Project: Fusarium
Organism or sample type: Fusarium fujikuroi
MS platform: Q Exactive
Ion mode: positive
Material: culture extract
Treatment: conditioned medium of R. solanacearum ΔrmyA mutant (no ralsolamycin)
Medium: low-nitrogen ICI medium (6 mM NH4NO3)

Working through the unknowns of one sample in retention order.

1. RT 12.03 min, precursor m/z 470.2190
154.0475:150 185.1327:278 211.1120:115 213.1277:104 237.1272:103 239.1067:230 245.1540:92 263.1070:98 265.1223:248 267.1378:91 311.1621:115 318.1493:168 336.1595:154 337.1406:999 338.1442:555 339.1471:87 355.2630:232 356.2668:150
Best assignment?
Tentative composition C26H32NO7+. This ion alone may not settle the call.

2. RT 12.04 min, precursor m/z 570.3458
86.0609:138[C4H8NO+] 121.0652:182[C8H9O+] 126.0224:852[C2H8NO3S+] 167.0259:180 211.1120:137[C15H15O+] 227.0842:191 319.2420:199 337.1415:401 337.2527:999 338.2561:249 355.2634:838[C24H35O2+] 356.2668:200 459.1828:168 462.2670:832 463.2704:247 480.2780:918[C26H42NO5S+ loss of C4H10O2] 481.2812:327 495.2045:166
Which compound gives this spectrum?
C30H52NO7S+; most likely C30H51NO7S as [M+H]+. No structure assigned. Class: Steroids and steroid derivatives.

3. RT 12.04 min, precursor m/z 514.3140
100.1129:27 101.0597:21 115.0758:36 135.0808:38 165.0547:45[C9H9O3+] 173.0959:20 213.1270:31 227.0845:26 229.0809:32 335.2368:31 337.1403:21 355.2633:84 454.2926:999[C26H41NNaO4+ loss of C2H4O2] 455.2963:329 456.2998:35 461.2210:21 514.3141:909[C28H45NNaO6+ precursor]
Which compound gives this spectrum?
C28H45NNaO6+; most likely C28H45NO6 as [M+Na]+. No structure assigned.
